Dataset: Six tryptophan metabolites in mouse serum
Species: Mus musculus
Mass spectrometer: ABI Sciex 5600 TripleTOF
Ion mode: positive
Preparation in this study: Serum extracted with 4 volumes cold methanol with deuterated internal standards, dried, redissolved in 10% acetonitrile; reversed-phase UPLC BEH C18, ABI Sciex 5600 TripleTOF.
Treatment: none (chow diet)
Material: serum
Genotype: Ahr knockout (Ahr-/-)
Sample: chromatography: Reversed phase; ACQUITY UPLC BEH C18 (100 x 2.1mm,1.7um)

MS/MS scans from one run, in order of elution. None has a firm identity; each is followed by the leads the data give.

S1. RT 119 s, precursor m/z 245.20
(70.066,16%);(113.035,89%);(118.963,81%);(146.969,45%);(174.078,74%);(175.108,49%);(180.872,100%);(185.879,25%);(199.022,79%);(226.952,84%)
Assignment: Likely inorganic or metal-containing ion. A better scan would help confirm this.

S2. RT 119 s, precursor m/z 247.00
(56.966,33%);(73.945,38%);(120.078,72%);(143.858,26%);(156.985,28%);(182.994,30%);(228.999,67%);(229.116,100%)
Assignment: Likely inorganic or metal-containing ion. A better scan would help confirm this.

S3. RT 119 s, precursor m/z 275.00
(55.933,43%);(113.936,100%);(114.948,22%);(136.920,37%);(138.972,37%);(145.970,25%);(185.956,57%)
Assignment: Likely inorganic or metal-containing ion. A better scan would help confirm this.

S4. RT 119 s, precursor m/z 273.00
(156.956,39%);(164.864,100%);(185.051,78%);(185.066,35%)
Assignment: Likely inorganic or metal-containing ion. A better scan would help confirm this.

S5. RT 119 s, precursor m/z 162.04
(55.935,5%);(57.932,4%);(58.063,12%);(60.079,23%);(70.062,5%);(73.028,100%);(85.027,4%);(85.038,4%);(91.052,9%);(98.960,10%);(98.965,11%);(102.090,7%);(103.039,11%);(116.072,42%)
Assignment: Small ions: 103.039 C4H7O3+, 73.028 C3H5O2+. No confident formula. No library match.

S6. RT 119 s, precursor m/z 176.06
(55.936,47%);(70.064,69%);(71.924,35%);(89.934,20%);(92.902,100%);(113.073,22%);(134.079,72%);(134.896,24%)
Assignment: Likely inorganic or metal-containing ion. A better scan would help confirm this.

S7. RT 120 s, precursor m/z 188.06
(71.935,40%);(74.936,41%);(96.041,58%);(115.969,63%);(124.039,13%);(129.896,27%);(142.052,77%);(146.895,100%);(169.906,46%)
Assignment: Likely inorganic or metal-containing ion. A better scan would help confirm this.

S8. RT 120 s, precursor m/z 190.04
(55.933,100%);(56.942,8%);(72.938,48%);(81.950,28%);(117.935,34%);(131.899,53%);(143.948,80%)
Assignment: Likely inorganic or metal-containing ion. A better scan would help confirm this.

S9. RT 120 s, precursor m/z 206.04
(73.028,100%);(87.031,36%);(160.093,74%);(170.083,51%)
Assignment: Likely inorganic or metal-containing ion. A better scan would help confirm this.

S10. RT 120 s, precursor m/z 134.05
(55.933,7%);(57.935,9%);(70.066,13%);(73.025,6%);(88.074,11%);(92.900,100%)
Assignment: Likely inorganic or metal-containing ion. A better scan would help confirm this.

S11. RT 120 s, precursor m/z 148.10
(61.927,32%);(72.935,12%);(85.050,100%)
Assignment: Likely inorganic or metal-containing ion. A better scan would help confirm this.

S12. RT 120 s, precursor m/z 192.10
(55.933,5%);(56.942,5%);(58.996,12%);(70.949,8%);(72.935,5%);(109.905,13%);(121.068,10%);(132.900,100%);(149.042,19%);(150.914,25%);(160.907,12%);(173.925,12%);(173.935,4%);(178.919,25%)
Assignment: Likely inorganic or metal-containing ion.

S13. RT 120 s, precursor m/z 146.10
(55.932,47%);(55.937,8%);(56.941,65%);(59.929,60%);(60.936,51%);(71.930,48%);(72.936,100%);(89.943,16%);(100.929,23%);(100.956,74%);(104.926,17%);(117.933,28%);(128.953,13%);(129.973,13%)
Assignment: Likely inorganic or metal-containing ion.

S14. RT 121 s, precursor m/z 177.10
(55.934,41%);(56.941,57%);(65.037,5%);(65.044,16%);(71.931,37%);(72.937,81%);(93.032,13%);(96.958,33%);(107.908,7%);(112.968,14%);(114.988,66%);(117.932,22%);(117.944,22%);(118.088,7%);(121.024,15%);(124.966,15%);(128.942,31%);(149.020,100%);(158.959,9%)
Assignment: Likely inorganic or metal-containing ion.

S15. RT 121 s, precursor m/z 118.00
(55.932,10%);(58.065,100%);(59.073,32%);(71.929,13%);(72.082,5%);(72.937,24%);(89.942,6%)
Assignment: Likely inorganic or metal-containing ion. A better scan would help confirm this.

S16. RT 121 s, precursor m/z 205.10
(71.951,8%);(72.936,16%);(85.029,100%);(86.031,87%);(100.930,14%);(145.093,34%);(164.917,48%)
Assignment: Likely inorganic or metal-containing ion. A better scan would help confirm this.

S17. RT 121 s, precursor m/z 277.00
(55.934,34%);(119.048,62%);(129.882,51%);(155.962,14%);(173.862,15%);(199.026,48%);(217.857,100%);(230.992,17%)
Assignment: Likely inorganic or metal-containing ion. A better scan would help confirm this. The spectrum may be mixed.

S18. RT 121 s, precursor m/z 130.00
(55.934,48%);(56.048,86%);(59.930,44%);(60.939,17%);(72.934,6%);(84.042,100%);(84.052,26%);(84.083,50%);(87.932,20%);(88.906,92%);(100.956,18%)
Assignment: Likely inorganic or metal-containing ion. A better scan would help confirm this.

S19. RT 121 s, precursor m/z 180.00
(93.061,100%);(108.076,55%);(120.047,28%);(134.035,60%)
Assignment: Likely inorganic or metal-containing ion. A better scan would help confirm this.

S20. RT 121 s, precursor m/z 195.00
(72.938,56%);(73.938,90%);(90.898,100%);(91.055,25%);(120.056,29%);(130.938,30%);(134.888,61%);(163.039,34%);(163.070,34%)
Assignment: Likely inorganic or metal-containing ion. A better scan would help confirm this.

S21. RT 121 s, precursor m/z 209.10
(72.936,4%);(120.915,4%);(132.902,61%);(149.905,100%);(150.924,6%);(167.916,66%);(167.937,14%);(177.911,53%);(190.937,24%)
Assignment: Likely inorganic or metal-containing ion.

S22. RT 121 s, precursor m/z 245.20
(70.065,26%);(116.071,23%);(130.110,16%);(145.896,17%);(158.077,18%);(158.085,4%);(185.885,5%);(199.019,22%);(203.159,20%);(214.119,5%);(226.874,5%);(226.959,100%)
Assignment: Likely inorganic or metal-containing ion. A better scan would help confirm this.
